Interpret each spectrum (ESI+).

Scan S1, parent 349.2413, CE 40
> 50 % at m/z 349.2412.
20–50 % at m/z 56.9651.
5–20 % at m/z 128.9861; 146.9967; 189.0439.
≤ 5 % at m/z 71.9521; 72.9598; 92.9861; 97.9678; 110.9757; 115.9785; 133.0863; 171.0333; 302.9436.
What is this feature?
No annotation. Observed at 620 s.

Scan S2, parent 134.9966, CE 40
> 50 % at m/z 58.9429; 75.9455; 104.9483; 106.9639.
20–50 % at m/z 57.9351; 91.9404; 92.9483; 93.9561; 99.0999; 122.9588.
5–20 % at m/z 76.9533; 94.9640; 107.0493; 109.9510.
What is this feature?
Likely inorganic or metal-containing ion. Confidence 0.80. The spectrum may be mixed. Observed at 625 s.

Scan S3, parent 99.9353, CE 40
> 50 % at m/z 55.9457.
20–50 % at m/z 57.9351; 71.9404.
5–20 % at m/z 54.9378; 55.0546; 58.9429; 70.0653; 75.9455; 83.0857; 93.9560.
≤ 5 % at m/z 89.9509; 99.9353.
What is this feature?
Likely inorganic or metal-containing ion. Confidence 0.80. The spectrum may be mixed. Observed at 675 s.

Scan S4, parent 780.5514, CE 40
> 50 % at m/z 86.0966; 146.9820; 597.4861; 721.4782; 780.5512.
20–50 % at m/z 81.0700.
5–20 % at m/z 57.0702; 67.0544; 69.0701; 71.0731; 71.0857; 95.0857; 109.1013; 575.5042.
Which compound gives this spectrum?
Likely formula C42H80NO8P ([M+Na]+, ion C42H80NNaO8P+). Class: Glycerophospholipids. Confidence 0.90. Observed at 691 s.
Peak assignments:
780.5512 C42H80NNaO8P+ precursor
721.4782 C39H71NaO8P+
146.9820 C2H5NaO4P+
109.1013 C8H13+
95.0857 C7H11+
86.0966 C5H12N+
81.0700 C6H9+
71.0857 C5H11+
69.0701 C5H9+
67.0544 C5H7+
57.0702 C4H9+

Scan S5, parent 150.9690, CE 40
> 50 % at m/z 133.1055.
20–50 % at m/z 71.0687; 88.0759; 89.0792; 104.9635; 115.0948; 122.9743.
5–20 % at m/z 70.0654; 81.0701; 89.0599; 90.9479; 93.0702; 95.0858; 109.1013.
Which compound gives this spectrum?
Unassigned. The spectrum may be mixed. Observed at 698 s.

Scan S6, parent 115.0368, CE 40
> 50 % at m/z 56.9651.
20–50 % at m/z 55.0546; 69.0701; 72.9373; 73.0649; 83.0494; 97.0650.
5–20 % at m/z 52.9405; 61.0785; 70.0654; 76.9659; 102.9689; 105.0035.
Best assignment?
No confident match or formula. Observed at 701 s.

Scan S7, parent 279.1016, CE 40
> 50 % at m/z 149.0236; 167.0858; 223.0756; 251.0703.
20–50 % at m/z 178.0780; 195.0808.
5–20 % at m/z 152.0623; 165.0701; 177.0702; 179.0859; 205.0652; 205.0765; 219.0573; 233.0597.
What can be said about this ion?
Tentatively 2-ethoxy-3-phenylnaphthalene-1,4-dione, CCOC1=C(c2ccccc2)C(=O)c2ccccc2C1=O or a related isomer (C18H14O3, [M+H]+). Confidence 0.51. The spectrum may be mixed. Observed at 702 s.
Peak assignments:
251.0703 C16H11O3+
233.0597 C16H9O2+
223.0756 C15H11O2+
205.0652 C15H9O+
195.0808 C14H11O+
179.0859 C14H11+
178.0780 C14H10+•
177.0702 C14H9+
167.0858 C13H11+
165.0701 C13H9+
149.0236 C8H5O3+
Chance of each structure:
0.49 2-ethoxy-3-phenylnaphthalene-1,4-dione, CCOC1=C(c2ccccc2)C(=O)c2ccccc2C1=O as [M+H]+
0.07 2-ethoxy-6-phenylnaphthalene-1,4-dione, CCOC1=CC(=O)c2cc(-c3ccccc3)ccc2C1=O as [M+H]+
0.04 ethyl 2-[3-(2-hydroxyphenyl)prop-2-enoyl]benzoate, CCOC(=O)c1ccccc1C(=O)C=Cc1ccccc1O as [M+H-H2O]+
0.03 CCOC1=C(c2ccccc2)C(=O)C(=O)c2ccccc21 as [M+H]+ (in silico)
0.37 not listed

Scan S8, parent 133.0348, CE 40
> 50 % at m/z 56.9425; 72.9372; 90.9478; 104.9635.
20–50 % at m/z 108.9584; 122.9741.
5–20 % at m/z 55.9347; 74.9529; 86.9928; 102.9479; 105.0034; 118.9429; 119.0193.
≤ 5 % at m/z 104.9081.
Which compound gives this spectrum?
Likely inorganic or metal-containing ion. Confidence 0.80. The spectrum may be mixed. Observed at 716 s.

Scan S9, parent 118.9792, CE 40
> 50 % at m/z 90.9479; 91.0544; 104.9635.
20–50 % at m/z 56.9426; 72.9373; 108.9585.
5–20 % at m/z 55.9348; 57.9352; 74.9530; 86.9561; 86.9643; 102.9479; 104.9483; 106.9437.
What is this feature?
Likely inorganic or metal-containing ion. A better scan would help confirm this. Confidence 0.78. The spectrum may be mixed. Observed at 737 s.

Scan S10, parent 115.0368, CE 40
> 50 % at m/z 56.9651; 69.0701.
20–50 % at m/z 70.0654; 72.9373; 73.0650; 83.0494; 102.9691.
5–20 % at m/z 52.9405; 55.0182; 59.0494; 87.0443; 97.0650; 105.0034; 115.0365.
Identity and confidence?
No annotation. Observed at 745 s.

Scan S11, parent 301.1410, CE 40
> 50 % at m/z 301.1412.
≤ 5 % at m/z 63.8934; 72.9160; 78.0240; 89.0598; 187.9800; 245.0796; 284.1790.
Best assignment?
Best ion formula, uncertain: C16H22NaO4+. Observed at 753 s.

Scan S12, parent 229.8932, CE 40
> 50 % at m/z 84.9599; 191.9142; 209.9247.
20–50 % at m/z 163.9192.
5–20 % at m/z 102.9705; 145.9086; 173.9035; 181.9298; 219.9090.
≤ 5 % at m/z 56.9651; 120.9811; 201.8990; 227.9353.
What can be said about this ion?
Likely inorganic or metal-containing ion. Confidence 0.80. Observed at 757 s.

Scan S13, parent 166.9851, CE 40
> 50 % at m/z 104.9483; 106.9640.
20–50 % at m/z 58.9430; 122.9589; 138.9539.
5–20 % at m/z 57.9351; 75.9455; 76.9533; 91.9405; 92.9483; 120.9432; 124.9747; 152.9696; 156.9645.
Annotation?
Likely inorganic or metal-containing ion. Confidence 0.80. Observed at 759 s.

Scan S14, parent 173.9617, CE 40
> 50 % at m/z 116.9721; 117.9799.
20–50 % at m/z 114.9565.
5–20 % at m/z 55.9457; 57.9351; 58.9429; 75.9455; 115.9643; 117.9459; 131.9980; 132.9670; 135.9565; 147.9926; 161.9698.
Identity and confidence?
Likely inorganic or metal-containing ion. Confidence 0.65. The spectrum may be mixed. Observed at 760 s.

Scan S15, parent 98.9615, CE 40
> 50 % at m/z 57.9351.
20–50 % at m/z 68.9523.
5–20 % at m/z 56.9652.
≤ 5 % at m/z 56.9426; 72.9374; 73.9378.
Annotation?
Likely inorganic or metal-containing ion. Confidence 0.80. Observed at 760 s.

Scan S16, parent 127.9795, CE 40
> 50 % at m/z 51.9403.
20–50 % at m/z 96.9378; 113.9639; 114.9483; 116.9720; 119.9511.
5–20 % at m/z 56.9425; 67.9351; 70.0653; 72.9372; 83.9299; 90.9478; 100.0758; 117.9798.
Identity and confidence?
Likely inorganic or metal-containing ion. Confidence 0.80. The spectrum may be mixed. Observed at 765 s.

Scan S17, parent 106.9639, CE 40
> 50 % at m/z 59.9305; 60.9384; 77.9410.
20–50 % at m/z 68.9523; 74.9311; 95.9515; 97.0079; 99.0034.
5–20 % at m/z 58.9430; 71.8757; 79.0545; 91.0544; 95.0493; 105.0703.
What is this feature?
Unassigned. Observed at 766 s.

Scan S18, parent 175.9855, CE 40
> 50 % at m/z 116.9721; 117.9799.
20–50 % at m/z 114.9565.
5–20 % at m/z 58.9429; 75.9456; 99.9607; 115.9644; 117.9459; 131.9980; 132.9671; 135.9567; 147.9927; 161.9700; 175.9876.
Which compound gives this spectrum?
Likely inorganic or metal-containing ion. Confidence 0.80. Observed at 771 s.

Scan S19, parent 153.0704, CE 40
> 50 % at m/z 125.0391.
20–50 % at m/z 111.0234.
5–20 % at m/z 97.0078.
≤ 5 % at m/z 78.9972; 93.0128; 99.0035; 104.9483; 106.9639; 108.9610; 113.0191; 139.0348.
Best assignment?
Likely metal adduct ion. Confidence 0.58. The spectrum may be mixed. Observed at 774 s.

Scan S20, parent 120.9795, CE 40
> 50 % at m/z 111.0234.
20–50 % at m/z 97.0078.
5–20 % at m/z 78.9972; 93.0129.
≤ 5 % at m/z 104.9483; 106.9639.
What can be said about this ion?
Likely inorganic or metal-containing ion. A better scan would help confirm this. Confidence 0.74. The spectrum may be mixed. Observed at 774 s.

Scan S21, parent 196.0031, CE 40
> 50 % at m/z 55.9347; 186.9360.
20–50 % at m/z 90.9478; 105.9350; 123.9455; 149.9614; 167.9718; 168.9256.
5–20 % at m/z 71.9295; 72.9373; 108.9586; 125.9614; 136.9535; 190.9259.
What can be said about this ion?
Likely inorganic or metal-containing ion. Confidence 0.80. Observed at 784 s.

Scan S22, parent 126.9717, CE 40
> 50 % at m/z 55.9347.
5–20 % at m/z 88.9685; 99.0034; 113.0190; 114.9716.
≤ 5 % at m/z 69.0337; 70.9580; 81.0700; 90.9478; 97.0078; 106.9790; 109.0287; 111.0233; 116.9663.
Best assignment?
Likely inorganic or metal-containing ion. Confidence 0.80. The spectrum may be mixed. Observed at 794 s.

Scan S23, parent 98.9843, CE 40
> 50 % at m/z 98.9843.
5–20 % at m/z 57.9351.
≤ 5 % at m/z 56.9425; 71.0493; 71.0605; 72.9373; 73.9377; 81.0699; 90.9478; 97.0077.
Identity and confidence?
Likely inorganic or metal-containing ion. Confidence 0.80. Observed at 812 s.

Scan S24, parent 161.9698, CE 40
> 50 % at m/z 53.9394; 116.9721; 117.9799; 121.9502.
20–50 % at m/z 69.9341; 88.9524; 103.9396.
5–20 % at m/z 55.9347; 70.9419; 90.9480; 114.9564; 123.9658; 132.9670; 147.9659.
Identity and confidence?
Likely inorganic or metal-containing ion. Confidence 0.80. Observed at 821 s.

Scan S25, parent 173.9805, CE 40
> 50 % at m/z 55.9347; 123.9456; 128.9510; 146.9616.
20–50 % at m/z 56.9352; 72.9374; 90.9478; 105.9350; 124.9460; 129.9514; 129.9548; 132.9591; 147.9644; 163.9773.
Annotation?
Likely inorganic or metal-containing ion. Confidence 0.80. Observed at 827 s.

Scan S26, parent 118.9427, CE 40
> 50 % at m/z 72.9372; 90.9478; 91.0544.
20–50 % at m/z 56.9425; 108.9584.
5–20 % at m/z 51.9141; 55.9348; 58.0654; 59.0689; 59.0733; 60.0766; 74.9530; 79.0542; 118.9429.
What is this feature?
Probably not a sample metabolite as such: iron adduct ion, FeCH3O3+. Confidence 0.97. The spectrum may be mixed. Observed at 845 s.

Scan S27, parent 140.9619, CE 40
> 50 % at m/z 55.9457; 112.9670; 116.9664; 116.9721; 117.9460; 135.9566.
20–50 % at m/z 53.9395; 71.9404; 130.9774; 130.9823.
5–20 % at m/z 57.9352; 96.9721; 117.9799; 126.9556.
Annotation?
Likely inorganic or metal-containing ion. Confidence 0.80. The spectrum may be mixed. Observed at 849 s.

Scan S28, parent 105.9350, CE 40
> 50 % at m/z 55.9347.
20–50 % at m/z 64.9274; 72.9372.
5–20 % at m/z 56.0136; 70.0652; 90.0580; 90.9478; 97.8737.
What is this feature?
Likely inorganic or metal-containing ion. Confidence 0.80. Observed at 856 s.

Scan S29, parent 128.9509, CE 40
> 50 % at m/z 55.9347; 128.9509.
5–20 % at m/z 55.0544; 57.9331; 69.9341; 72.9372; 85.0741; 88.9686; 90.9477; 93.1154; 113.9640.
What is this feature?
Likely inorganic or metal-containing ion. Confidence 0.80. Observed at 894 s.

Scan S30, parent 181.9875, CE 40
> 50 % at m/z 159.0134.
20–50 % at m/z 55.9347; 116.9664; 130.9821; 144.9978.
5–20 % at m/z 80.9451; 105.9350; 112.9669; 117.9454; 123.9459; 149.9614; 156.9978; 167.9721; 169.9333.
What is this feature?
Likely inorganic or metal-containing ion. Confidence 0.80. Observed at 895 s.

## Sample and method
Species: Mus musculus
MS platform: Thermo Q Exactive HF hybrid Orbitrap
Material: brown adipose tissue
Treatment: room temperature control 23 C
Method: positive mode, BEH C18
Time: 2 days
Genotype: wild type
Data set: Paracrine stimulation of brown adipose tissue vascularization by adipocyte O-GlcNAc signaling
